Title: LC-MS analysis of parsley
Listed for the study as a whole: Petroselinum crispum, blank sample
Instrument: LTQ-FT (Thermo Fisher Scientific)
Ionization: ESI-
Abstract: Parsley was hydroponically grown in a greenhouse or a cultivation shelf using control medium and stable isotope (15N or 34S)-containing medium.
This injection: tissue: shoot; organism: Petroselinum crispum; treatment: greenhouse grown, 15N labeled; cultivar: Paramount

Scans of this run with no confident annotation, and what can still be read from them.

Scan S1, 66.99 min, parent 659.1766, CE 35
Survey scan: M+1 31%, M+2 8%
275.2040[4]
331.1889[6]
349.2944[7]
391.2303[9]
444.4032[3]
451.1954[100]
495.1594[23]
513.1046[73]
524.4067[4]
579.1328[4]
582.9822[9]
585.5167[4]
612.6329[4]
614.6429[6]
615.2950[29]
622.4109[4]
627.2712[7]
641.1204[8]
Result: Tentative formulas, best first: C27H35N2O15S- 0.53. The first would be C27H36N2O15S as [M-H]-. Assuming C27H35N2O15S-: assigned ions: 495.1594 C26H27N2O6S-, 331.1889 C15H27N2O6-. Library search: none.

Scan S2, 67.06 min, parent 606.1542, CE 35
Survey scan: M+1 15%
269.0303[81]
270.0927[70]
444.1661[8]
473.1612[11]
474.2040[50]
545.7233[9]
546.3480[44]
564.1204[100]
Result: Tentative composition C28H29O15-. What was isolated is the M+1 isotope of that ion.

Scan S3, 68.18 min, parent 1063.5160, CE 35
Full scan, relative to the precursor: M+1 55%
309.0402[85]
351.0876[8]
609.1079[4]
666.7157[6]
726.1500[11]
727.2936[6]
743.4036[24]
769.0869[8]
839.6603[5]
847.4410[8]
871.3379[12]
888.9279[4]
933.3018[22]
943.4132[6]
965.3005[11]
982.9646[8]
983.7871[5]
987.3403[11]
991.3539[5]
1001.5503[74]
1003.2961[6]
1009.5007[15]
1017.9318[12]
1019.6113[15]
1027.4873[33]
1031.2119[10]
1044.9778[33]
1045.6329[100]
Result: Tentative composition C51H85O19P2-. Much of the strong signal is not assigned to this ion.

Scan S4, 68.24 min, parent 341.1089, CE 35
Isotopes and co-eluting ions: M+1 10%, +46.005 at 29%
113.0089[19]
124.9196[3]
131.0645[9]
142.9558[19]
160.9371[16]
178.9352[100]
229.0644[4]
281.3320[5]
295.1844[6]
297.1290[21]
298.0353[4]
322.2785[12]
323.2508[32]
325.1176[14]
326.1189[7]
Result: Tentative composition C12H21O11-. Much of the strong signal is not assigned to this ion.

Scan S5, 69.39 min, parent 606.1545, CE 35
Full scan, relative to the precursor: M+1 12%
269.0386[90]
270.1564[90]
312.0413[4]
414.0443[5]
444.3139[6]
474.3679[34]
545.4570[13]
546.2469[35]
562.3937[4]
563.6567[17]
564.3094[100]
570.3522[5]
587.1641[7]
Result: Tentative composition C28H29O15-. What was isolated is the M+1 isotope of that ion.

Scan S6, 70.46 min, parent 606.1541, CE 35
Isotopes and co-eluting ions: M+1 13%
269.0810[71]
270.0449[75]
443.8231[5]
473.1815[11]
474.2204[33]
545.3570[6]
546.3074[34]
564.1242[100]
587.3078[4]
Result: Tentative composition C28H29O15-. What was isolated is the M+1 isotope of that ion.

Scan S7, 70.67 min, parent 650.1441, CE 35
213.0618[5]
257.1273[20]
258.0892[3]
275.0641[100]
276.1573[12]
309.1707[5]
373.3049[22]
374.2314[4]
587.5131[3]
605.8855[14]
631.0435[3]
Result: Tentative formulas, best first: C20H33N3O19P- 0.47. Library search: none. The spectrum may be mixed.

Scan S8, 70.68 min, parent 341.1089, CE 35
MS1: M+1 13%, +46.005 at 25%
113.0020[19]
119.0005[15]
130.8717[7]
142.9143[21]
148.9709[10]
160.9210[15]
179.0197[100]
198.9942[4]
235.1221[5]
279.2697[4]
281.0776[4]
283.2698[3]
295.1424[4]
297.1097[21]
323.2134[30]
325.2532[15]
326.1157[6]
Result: Tentative composition C12H21O11-. This scan alone may not settle the call. Much of the strong signal is not assigned to this ion.

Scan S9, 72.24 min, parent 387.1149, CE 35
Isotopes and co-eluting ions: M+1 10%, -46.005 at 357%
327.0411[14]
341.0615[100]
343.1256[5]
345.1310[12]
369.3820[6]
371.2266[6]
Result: Tentative formulas, best first: C14H19N4O9- 0.08. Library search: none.

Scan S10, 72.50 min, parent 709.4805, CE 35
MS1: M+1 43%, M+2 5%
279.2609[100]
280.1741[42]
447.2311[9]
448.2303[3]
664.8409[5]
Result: Tentative composition C40H70O8P-. This scan alone may not settle the call. Much of the strong signal is not assigned to this ion.

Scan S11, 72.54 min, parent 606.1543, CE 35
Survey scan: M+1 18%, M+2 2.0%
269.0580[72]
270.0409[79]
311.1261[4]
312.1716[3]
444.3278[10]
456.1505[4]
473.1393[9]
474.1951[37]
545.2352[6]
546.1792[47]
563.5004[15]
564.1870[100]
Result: Tentative composition C28H29O15-. What was isolated is the M+1 isotope of that ion.

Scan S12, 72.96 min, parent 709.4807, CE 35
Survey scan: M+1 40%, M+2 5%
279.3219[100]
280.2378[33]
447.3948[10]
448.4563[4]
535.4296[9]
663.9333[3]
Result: Tentative composition C40H70O8P-. This scan alone may not settle the call. Much of the strong signal is not assigned to this ion.

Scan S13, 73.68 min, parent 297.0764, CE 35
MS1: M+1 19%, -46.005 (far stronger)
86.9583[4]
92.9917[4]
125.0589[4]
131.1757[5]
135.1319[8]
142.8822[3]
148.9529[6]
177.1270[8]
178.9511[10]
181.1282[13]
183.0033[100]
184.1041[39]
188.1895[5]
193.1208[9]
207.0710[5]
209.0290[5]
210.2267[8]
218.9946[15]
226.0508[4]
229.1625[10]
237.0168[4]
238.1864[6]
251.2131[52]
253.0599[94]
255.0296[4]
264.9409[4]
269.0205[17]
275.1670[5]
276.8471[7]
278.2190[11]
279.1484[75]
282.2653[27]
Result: Tentative composition C17H13O5-. This scan alone may not settle the call. Much of the strong signal is not assigned to this ion.

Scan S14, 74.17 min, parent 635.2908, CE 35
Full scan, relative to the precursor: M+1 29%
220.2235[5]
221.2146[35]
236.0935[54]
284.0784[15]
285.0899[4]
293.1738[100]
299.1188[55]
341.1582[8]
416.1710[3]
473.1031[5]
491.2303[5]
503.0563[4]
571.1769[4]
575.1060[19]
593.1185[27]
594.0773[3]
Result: Tentative formulas, best first: C23H48N4O14P- 0.25. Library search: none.

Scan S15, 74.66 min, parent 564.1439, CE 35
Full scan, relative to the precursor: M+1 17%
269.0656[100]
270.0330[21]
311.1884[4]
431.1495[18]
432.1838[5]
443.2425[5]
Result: Likely formula C26H28O14 ([M-H]-, ion C26H27O14-). What was isolated is the M+1 isotope of that ion.

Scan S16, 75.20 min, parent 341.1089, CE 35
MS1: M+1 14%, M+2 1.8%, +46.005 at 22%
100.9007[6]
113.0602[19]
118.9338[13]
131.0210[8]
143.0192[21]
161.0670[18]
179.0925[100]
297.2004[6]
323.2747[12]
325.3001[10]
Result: Tentative composition C12H21O11-.
Assigned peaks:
- 113.0602 = C6H9O2-
- 143.0192 = C2H7O7-
- 179.0925 = C7H15O5-
